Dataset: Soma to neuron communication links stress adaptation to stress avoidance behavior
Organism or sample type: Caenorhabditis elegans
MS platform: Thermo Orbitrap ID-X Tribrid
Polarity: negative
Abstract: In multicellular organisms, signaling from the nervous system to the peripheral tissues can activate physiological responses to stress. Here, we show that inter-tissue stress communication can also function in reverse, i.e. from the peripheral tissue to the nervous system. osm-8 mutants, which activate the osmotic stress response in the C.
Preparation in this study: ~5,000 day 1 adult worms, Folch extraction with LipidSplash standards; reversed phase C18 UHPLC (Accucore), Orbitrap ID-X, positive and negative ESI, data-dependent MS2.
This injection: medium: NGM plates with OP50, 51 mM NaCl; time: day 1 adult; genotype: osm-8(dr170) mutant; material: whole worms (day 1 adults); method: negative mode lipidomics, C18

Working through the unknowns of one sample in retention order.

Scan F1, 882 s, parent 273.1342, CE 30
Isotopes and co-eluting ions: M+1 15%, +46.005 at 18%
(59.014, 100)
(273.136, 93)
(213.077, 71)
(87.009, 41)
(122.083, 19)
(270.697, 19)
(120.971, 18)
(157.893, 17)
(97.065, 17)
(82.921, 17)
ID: Composition C13H21O6-; not identified further. This scan alone may not settle the call.
Peaks:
m/z 59.014 C2H3O2-
m/z 87.009 C3H3O3-
m/z 97.065 C6H9O-
m/z 213.077 C10H13O5- (C3H8O lost)
m/z 273.136 precursor

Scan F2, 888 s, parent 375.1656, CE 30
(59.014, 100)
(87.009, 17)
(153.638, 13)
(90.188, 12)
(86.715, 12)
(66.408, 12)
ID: Ion formula probably C17H27O9-. The spectrum may be mixed.
Peaks:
m/z 59.014 C2H3O2-
m/z 87.009 C3H3O3-

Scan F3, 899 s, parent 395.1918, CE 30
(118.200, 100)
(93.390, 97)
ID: Ion formula probably C17H31O10-. This ion alone may not settle the call. Much of the strong signal is not assigned to this ion. The spectrum may be mixed.
